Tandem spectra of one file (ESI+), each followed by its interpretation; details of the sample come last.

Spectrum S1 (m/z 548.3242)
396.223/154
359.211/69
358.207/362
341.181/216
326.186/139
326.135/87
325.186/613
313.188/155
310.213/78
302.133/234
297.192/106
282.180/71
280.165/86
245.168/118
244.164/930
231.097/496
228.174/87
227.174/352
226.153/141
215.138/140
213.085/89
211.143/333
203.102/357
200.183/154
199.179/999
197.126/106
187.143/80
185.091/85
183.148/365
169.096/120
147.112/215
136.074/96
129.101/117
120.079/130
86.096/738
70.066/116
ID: Ion formula probably C27H50NO8S+. This spectrum alone may not be enough to confirm it. Much of the strong signal is not assigned to this ion. It comes off at 3.4 min.

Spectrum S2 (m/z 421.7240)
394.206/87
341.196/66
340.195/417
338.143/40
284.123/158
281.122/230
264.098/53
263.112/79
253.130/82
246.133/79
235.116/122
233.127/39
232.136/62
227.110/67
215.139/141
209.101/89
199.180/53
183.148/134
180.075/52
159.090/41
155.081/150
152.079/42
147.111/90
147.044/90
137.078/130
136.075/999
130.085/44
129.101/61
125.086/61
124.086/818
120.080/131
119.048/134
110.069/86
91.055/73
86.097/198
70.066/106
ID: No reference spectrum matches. No formula scored well. Fragments with one fitting formula: 155.081 C7H11N2O2+, 147.111 C6H15N2O2+, 124.086 C6H10N3+, 86.097 C5H12N+. Commonly read as 86.097 (leucine or isoleucine immonium), though other structures fit. It comes off at 3.4 min.

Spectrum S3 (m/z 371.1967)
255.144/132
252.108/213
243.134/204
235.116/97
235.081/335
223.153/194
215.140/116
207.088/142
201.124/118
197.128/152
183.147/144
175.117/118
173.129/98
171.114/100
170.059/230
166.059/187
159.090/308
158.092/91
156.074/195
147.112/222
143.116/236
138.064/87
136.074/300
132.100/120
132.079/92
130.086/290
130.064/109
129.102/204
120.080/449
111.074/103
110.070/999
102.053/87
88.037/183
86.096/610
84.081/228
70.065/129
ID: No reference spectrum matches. No formula scored well. Fragments with one fitting formula: 159.090 C10H11N2+, 147.112 C6H15N2O2+, 130.086 C6H12NO2+, 130.064 C9H8N+, 110.070 C5H8N3+, 86.096 C5H12N+, 84.081 C5H10N+, 70.065 C4H8N+. Commonly read as 159.090 (tryptophan immonium), 110.070 (histidine immonium), 86.096 (leucine or isoleucine immonium), though other structures fit. It comes off at 3.3 min.

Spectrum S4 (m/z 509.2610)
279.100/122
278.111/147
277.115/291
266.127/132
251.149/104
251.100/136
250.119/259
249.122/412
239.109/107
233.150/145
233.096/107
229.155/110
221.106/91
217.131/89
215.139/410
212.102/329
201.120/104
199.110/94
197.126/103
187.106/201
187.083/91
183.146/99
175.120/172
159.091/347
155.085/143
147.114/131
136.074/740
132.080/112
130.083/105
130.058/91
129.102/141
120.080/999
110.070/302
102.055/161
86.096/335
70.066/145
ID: Ion formula probably C24H37N4O8+. Another ion of the same compound would help confirm this. It comes off at 3.3 min.
Peak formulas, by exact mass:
  86.096: C5H12N+
  102.055: C4H8NO2+
  110.070: C5H8N3+
  129.102: C6H13N2O+
  132.080: C9H10N+
  136.074: C8H10NO+
  155.085: C12H11+
  159.091: C10H11N2+
  187.106: C8H15N2O3+
  199.110: C14H15O+
  212.102: C9H14N3O3+
  221.106: C15H13N2+
  229.155: C14H19N3+•
  233.150: C13H19N3O+•
  249.122: C13H17N2O3+
  251.149: C12H19N4O2+
  266.127: C16H16N3O+
  277.115: C14H17N2O4+
  278.111: C13H16N3O4+
  279.100: C18H15O3+

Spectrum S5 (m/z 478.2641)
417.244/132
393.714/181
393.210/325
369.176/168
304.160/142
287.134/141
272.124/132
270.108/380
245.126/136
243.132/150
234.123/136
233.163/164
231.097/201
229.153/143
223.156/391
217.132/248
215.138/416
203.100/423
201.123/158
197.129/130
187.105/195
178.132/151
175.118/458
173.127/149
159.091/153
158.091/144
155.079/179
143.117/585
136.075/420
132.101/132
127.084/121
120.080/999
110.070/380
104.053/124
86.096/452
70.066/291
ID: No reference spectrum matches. No formula scored well. Fragments with one fitting formula: 173.127 C8H17N2O2+, 159.091 C10H11N2+, 136.075 C8H10NO+, 110.070 C5H8N3+, 86.096 C5H12N+. Commonly read as 159.091 (tryptophan immonium), 136.075 (tyrosine immonium), 110.070 (histidine immonium), though other structures fit. It comes off at 3.3 min.

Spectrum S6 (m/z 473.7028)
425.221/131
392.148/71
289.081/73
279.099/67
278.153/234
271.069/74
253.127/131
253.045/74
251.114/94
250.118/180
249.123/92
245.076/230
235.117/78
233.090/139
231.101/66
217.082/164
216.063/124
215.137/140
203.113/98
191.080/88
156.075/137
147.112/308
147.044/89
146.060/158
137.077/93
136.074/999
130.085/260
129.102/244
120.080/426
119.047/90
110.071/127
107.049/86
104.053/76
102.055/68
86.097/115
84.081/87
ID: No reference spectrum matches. No formula scored well. Fragments with one fitting formula: 156.075 C6H10N3O2+, 147.112 C6H15N2O2+, 130.085 C6H12NO2+, 129.102 C6H13N2O+, 107.049 C7H7O+, 102.055 C4H8NO2+, 86.097 C5H12N+, 84.081 C5H10N+. It comes off at 3.3 min.

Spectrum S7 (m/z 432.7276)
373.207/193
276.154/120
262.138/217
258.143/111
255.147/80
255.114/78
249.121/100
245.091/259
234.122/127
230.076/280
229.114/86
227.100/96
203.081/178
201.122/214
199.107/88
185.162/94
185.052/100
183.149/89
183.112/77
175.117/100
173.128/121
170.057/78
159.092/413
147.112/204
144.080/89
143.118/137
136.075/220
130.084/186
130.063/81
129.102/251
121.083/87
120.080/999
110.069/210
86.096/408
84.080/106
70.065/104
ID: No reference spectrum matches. No formula scored well. Fragments with one fitting formula: 147.112 C6H15N2O2+, 144.080 C10H10N+, 143.118 C7H15N2O+, 136.075 C8H10NO+, 129.102 C6H13N2O+, 86.096 C5H12N+, 84.080 C5H10N+, 70.065 C4H8N+. Commonly read as 136.075 (tyrosine immonium), 86.096 (leucine or isoleucine immonium), though other structures fit. It comes off at 3.4 min.

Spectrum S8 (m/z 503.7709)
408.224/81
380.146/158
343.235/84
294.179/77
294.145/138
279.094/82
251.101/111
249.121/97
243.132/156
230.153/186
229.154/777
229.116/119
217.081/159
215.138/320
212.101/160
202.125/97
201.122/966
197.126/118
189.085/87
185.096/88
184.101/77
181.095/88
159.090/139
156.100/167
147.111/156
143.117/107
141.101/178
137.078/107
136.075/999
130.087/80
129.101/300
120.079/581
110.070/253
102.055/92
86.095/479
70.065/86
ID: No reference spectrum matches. No formula scored well. Fragments with one fitting formula: 147.111 C6H15N2O2+, 136.075 C8H10NO+, 129.101 C6H13N2O+, 86.095 C5H12N+, 70.065 C4H8N+. Commonly read as 136.075 (tyrosine immonium), 86.095 (leucine or isoleucine immonium), though other structures fit. It comes off at 3.4 min.

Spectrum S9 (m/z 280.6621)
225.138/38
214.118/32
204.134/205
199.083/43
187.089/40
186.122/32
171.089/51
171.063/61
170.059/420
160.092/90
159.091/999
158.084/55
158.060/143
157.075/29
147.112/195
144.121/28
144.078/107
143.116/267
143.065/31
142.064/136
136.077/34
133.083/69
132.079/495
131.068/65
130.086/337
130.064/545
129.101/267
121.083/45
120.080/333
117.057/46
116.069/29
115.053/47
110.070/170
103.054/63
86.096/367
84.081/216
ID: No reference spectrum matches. No formula scored well. It comes off at 3.3 min.

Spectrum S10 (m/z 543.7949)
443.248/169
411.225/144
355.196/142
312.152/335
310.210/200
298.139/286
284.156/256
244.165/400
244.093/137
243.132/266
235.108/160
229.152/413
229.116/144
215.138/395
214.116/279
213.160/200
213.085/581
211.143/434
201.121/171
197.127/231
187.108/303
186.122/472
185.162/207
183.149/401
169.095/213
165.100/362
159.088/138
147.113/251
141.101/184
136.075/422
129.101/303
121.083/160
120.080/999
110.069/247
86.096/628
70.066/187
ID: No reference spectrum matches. No formula scored well. Fragments with one fitting formula: 136.075 C8H10NO+, 129.101 C6H13N2O+, 86.096 C5H12N+. Commonly read as 136.075 (tyrosine immonium), 86.096 (leucine or isoleucine immonium), though other structures fit. It comes off at 3.4 min.

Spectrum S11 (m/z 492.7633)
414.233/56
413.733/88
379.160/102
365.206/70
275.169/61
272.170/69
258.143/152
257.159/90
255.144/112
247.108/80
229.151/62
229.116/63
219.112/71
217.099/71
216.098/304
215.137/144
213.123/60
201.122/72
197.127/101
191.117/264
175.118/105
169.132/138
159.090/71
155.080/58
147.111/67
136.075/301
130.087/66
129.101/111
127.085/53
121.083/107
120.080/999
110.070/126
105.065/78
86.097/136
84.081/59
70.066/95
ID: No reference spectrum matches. No formula scored well. Fragments with one fitting formula: 147.111 C6H15N2O2+, 136.075 C8H10NO+, 129.101 C6H13N2O+, 105.065 C3H9N2O2+, 86.097 C5H12N+, 84.081 C5H10N+. Commonly read as 136.075 (tyrosine immonium), though other structures fit. It comes off at 3.3 min.

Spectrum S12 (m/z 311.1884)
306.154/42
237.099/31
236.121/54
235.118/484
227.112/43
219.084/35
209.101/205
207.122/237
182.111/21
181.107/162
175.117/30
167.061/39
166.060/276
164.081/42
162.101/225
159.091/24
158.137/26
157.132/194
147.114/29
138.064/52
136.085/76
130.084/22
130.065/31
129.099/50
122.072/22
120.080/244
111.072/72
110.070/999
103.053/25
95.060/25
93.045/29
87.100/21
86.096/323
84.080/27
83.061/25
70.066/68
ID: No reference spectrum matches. No formula scored well. Fragments with one fitting formula: 162.101 C9H12N3+, 136.085 C7H10N3+, 110.070 C5H8N3+, 86.096 C5H12N+. Commonly read as 110.070 (histidine immonium), 86.096 (leucine or isoleucine immonium), though other structures fit. It comes off at 3.3 min.

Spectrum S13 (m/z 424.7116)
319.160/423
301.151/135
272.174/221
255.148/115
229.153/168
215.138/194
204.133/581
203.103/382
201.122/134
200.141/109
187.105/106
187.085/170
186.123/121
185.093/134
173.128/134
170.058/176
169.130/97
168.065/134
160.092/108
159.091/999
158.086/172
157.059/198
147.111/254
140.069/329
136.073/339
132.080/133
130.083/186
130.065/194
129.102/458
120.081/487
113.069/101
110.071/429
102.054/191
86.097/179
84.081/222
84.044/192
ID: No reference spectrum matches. No formula scored well. Fragments with one fitting formula: 159.091 C10H11N2+, 132.080 C9H10N+, 129.102 C6H13N2O+, 102.054 C4H8NO2+, 84.044 C4H6NO+. Commonly read as 159.091 (tryptophan immonium), 84.044 (glutamate or glutamine fragment), though other structures fit. It comes off at 3.3 min.

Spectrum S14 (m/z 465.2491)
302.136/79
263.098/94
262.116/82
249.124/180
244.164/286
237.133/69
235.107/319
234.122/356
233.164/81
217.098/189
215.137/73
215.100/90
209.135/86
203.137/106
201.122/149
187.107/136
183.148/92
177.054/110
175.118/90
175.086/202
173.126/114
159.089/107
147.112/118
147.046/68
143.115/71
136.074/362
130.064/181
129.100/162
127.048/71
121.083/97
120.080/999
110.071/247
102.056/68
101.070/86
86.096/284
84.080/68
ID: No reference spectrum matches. No formula scored well. Fragments with one fitting formula: 147.112 C6H15N2O2+, 130.064 C9H8N+, 110.071 C5H8N3+, 101.070 C4H9N2O+, 86.096 C5H12N+, 84.080 C5H10N+. Commonly read as 130.064 (indole methylene), 110.071 (histidine immonium), 86.096 (leucine or isoleucine immonium), though other structures fit. It comes off at 3.3 min.

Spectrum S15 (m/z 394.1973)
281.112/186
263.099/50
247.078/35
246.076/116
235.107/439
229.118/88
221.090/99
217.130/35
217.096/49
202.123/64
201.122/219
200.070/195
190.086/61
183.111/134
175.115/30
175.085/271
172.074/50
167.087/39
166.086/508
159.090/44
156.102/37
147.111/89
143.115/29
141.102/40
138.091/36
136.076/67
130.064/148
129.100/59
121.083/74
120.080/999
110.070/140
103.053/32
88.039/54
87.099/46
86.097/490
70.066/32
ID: Likely formula C19H27N3O6 ([M+H]+, ion C19H28N3O6+). It comes off at 3.3 min.
Possible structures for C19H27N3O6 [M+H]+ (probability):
  Leu-Asp-Phe, CC(C)CC(N)C(=O)NC(CC(=O)O)C(=O)NC(Cc1ccccc1)C(=O)O 0.30
  Ile-Asp-Phe, CCC(C)C(N)C(=O)NC(CC(=O)O)C(=O)NC(Cc1ccccc1)C(=O)O 0.04
  something else 0.66
Peak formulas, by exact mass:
  86.097: C5H12N+
  88.039: C3H6NO2+
  110.070: C5H8N3+
  130.064: C9H8N+
  136.076: C8H10NO+
  141.102: C7H13N2O+
  159.090: C10H11N2+
  166.086: C9H12NO2+
  172.074: C11H10NO+
  175.085: C10H11N2O+
  183.111: C9H15N2O2+
  190.086: C11H12NO2+
  201.122: C9H17N2O3+
  217.096: C12H13N2O2+
  221.090: C11H13N2O3+
  229.118: C10H17N2O4+
  235.107: C12H15N2O3+
  246.076: C16H10N2O+•
  281.112: C13H17N2O5+

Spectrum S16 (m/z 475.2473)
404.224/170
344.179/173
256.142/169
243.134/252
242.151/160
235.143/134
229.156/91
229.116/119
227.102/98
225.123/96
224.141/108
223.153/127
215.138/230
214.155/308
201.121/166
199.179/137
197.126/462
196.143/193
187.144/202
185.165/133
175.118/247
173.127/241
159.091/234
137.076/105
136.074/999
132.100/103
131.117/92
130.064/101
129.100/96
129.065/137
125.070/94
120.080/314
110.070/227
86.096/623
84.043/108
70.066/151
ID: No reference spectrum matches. No formula scored well. Fragments with one fitting formula: 159.091 C10H11N2+, 130.064 C9H8N+, 129.065 C5H9N2O2+, 110.070 C5H8N3+, 86.096 C5H12N+, 84.043 C4H6NO+. Commonly read as 159.091 (tryptophan immonium), 110.070 (histidine immonium), 86.096 (leucine or isoleucine immonium), though other structures fit. It comes off at 3.4 min.

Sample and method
Organism: Mus musculus
Mass spectrometer: impact
Preparation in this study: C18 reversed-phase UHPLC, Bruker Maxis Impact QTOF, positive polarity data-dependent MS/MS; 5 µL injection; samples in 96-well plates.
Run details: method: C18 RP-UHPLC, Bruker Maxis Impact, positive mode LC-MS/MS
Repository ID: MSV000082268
